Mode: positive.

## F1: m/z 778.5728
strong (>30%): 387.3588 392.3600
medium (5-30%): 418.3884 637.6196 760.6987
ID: Tentative composition C45H81NO7P+. A better scan would help confirm this. Eluted at 58.6 min.

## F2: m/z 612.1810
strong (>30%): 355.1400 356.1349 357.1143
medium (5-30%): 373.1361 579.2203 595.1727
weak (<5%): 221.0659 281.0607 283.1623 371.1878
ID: Likely siloxane background ion. A better scan would help confirm this. Eluted at 58.6 min.

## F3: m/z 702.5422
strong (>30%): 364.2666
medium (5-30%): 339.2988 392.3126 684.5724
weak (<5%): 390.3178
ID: Tentative composition C39H77NO7P+. A better scan would help confirm this. Eluted at 58.7 min.

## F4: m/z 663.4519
strong (>30%): 495.2657 [C30H40O4P+ (loss of C12H24)] 551.3289 [C34H48O4P+ (loss of C8H16)]
medium (5-30%): 439.2032 [C26H32O4P+] 607.3912 [C38H56O4P+ (loss of C4H8)]
ID: [M+H]+ of C42H63O4P; probably Tris(2,4-di-tert-butylphenyl)phosphate, CC(C)(C)c1ccc(OP(=O)(Oc2ccc(C(C)(C)C)cc2C(C)(C)C)Oc2ccc(C(C)(C)C)cc2C(C)(C)C)c(C(C)(C)C)c1 or a near isomer. Eluted at 58.7 min.
Ranked candidates for C42H63O4P [M+H]+: Tris(2,4-di-tert-butylphenyl)phosphate, CC(C)(C)c1ccc(OP(=O)(Oc2ccc(C(C)(C)C)cc2C(C)(C)C)Oc2ccc(C(C)(C)C)cc2C(C)(C)C)c(C(C)(C)C)c1: 0.40; tris(3,5-ditert-butylphenyl) phosphate, CC(C)(C)c1cc(OP(=O)(Oc2cc(C(C)(C)C)cc(C(C)(C)C)c2)Oc2cc(C(C)(C)C)cc(C(C)(C)C)c2)cc(C(C)(C)C)c1: 0.04; other: 0.56

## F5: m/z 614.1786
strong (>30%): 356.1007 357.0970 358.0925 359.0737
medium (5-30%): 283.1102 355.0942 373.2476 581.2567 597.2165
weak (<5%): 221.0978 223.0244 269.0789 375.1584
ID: Formula candidates: C29H32N3O10S+ 0.08. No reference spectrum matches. Eluted at 58.7 min.

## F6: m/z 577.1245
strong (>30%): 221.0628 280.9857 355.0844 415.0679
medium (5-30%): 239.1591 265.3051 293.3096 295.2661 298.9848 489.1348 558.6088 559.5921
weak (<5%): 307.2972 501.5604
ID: Likely siloxane background ion. A better scan would help confirm this. Eluted at 58.7 min.

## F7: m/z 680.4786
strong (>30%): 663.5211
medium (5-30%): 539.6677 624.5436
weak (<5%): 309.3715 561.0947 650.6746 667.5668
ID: Tentative composition C42H67NO4P+. Another ion of the same compound would help confirm this. Some main peaks are unassigned, so the spectrum may be mixed. Eluted at 58.7 min.

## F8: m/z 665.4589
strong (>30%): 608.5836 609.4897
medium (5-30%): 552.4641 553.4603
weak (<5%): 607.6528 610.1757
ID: Tentative composition C42H64O4P+. The selected precursor is its M+2 isotope peak. Eluted at 58.7 min.

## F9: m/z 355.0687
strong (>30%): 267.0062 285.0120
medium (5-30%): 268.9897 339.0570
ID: Likely siloxane background ion. A better scan would help confirm this. Eluted at 58.8 min.

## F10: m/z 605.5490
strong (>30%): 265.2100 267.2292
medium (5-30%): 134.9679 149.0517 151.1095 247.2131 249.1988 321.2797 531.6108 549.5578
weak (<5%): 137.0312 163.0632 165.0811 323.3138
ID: Composition C39H73O4+; not identified further. A better scan would help confirm this. Eluted at 58.8 min.

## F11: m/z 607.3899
strong (>30%): 495.2657 [C30H40O4P+ (loss of C8H16)]
medium (5-30%): 439.2032 [C26H32O4P+ (loss of C12H24)] 551.3289 [C34H48O4P+ (loss of C4H8)]
ID: Likely formula C38H55O4P ([M+H]+, ion C38H56O4P+). Class: Organic phosphoric acids and derivatives. Eluted at 58.9 min.
Ranked candidates for C38H55O4P [M+H]+: CC(C)(C)c1ccc(OP(=O)(Oc2ccc(C(C)(C)C)cc2C(C)(C)C)Oc2ccc(C(C)(C)C)cc2C(C)(C)C)cc1 (in silico): 0.16; (2-tert-butylphenyl) bis(2,4-ditert-butylphenyl) phosphate, CC(C)(C)c1ccc(OP(=O)(Oc2ccccc2C(C)(C)C)Oc2ccc(C(C)(C)C)cc2C(C)(C)C)c(C(C)(C)C)c1: 0.04; other: 0.80

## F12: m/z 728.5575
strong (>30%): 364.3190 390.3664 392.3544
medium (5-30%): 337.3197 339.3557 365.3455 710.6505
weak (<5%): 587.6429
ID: Tentative composition C41H79NO7P+. A better scan would help confirm this. Eluted at 58.9 min.

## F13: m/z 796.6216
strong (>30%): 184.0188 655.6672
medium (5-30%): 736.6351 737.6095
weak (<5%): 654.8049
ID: Tentative composition C46H87NO7P+. Eluted at 58.9 min.

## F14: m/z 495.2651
strong (>30%): 439.2036 [C26H32O4P+ (loss of C4H8)] 495.2661 [precursor]
medium (5-30%): 383.1412 [C22H24O4P+ (loss of C8H16)] 440.2072
weak (<5%): 327.0785 384.1443
ID: Tentatively tris(4-tert-butylphenyl) phosphate, CC(C)(C)c1ccc(OP(=O)(Oc2ccc(C(C)(C)C)cc2)Oc2ccc(C(C)(C)C)cc2)cc1 (C30H39O4P, [M+H]+). Class: Organic phosphoric acids and derivatives. Eluted at 59.0 min.
Ranked candidates for C30H39O4P [M+H]+: tris(4-tert-butylphenyl) phosphate, CC(C)(C)c1ccc(OP(=O)(Oc2ccc(C(C)(C)C)cc2)Oc2ccc(C(C)(C)C)cc2)cc1: 0.54; Tris(tert-butylphenyl) phosphate, CC(C)(C)c1ccccc1OP(=O)(Oc1ccccc1C(C)(C)C)Oc1ccccc1C(C)(C)C: 0.09; tris[4-(2-methylpropyl)phenyl] phosphate, CC(C)Cc1ccc(OP(=O)(Oc2ccc(CC(C)C)cc2)Oc2ccc(CC(C)C)cc2)cc1: 0.06; other: 0.31

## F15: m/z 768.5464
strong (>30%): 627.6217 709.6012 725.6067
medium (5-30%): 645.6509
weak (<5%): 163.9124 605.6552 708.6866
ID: Composition C41H80NNaO8P+; not identified further. A better scan would help confirm this. Some main peaks are unassigned, so the spectrum may be mixed. Eluted at 59.0 min.

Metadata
Species: Homo sapiens
MS platform: LTQ Orbitrap Velos
Sample metadata: method: lipidomics, positive mode; material: Calu-3 2B4 cells; treatment: icMERS-CoV infection; time: 3 hours
Study: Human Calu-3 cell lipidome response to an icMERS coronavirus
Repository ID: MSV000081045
